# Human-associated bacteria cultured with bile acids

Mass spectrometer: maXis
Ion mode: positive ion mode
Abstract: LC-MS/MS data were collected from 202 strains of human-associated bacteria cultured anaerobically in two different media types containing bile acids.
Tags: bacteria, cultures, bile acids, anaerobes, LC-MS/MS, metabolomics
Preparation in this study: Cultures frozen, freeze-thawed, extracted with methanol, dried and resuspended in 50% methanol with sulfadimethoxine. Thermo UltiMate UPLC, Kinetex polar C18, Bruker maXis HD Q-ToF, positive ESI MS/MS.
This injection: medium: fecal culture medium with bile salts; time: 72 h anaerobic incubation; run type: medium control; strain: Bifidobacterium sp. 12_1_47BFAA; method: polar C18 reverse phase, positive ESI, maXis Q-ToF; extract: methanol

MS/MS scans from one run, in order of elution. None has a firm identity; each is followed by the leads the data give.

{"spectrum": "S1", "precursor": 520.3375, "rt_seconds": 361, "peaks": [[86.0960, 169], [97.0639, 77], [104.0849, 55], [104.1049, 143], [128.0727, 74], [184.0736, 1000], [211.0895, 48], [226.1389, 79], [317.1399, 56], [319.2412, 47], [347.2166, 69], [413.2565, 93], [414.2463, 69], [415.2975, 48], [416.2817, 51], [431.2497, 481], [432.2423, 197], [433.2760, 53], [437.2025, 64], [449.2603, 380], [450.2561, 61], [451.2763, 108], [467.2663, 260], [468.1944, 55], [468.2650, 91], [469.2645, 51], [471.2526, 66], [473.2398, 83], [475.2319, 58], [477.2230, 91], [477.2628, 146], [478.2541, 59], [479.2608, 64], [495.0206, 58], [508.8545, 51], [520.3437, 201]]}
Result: Composition C26H51NO7P+; not identified further. A better scan would help confirm this. Some main peaks are unassigned, so the spectrum may be mixed.

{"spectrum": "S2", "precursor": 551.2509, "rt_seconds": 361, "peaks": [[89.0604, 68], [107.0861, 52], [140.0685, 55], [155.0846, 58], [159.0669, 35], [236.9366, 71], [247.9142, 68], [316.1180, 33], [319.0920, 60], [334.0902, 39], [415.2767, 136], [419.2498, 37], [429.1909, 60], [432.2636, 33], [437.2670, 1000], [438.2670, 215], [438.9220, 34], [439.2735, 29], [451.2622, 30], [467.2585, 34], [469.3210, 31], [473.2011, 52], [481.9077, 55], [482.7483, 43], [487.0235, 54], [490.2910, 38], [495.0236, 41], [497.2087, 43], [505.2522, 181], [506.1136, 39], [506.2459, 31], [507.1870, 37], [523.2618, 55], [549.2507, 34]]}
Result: Fragments with one fitting formula: 107.0861 C8H11+, 89.0604 C4H9O2+. Formula: undetermined. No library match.

{"spectrum": "S3", "precursor": 338.3427, "rt_seconds": 387, "peaks": [[79.0543, 199, "C6H7+"], [81.0693, 454, "C6H9+"], [83.0865, 895, "C6H11+"], [85.1035, 162], [86.0599, 471, "C4H8NO+"], [93.0684, 456], [95.0859, 480, "C7H11+"], [97.0648, 677, "C6H9O+"], [97.1023, 1000, "C7H13+"], [100.0756, 248, "C5H10NO+"], [107.0874, 544], [109.1040, 475], [111.0807, 146, "C7H11O+"], [111.1175, 319, "C8H15+"], [114.0917, 321, "C6H12NO+"], [121.1020, 280, "C9H13+"], [125.0988, 157], [128.1082, 279, "C7H14NO+"], [135.1177, 471, "C10H15+"], [137.1324, 80, "C10H17+"], [139.1118, 215, "C9H15O+"], [142.1288, 165], [149.1331, 419, "C11H17+"], [150.1367, 109], [153.1269, 213], [156.1378, 112], [163.1490, 215, "C12H19+"], [191.1778, 93], [205.1904, 75], [206.2051, 75], [219.2144, 100], [226.2164, 175, "C14H28NO+"], [240.2370, 114], [303.3041, 219], [321.3203, 167], [338.3413, 386, "C22H44NO+ precursor"]]}
Result: A weak lead: FA 22:1 amide, C22H43NO, [M+H]+.
